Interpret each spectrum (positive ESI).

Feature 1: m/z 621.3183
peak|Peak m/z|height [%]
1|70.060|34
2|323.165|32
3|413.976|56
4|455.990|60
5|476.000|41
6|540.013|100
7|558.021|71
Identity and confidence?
Ion formula probably C27H46N6NaO9+. This ion alone may not settle the call. Some main peaks are unassigned, so the spectrum may be mixed. Observed at 178 s.

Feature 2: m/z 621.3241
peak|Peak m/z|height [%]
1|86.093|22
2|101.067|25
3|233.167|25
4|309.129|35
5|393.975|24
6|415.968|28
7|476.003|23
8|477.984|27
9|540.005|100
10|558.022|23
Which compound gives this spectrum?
Ion formula probably C29H45N6O9+. A better scan would help confirm this. Some main peaks are unassigned, so the spectrum may be mixed. Observed at 230 s.

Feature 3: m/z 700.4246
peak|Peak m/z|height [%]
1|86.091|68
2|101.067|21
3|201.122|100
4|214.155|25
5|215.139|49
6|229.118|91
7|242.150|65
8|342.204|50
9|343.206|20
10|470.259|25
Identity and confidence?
Ion C32H58N7O10+, likely [M+H]+ of C32H57N7O10; structure open. Class: Carboxylic acids and derivatives. Observed at 294 s.
Assigned peaks: 201.122 C9H17N2O3+ | 214.155 C10H20N3O2+ | 215.139 C10H19N2O3+ | 242.150 C11H20N3O3+

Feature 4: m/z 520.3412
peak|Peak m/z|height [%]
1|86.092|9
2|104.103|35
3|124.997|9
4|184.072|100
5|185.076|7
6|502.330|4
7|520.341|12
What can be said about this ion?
Ion C26H51NO7P+, likely [M+H]+ of C26H50NO7P; structure open. Observed at 451 s.
Assigned peaks: 184.072 C5H15NO4P+ | 502.330 C26H49NO6P+ | 520.341 precursor

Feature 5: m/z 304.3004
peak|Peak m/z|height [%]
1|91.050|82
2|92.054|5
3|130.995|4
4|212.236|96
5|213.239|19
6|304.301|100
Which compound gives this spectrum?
[M]+ of C21H38N: Benzododecinium, CCCCCCCCCCCC[N+](C)(C)Cc1ccccc1, or an isomer much like it. Observed at 465 s.

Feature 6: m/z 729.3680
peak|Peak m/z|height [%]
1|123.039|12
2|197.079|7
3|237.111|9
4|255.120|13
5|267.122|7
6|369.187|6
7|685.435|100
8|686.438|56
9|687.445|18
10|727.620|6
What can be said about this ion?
Ion formula probably C37H53N4O11+. This spectrum alone may not be enough to confirm it. Some main peaks are unassigned, so the spectrum may be mixed. Observed at 826 s.

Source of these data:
Source: Homo sapiens
Instrument: maXis
Preparation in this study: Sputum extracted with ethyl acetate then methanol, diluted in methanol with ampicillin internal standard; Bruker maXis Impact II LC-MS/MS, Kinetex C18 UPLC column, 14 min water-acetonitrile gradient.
Material: sputum
Method: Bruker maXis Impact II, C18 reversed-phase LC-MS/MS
Extract: ethyl acetate and methanol
Clinical group: cystic fibrosis
Project: Longitudinal CF Sputum Samples
Accession: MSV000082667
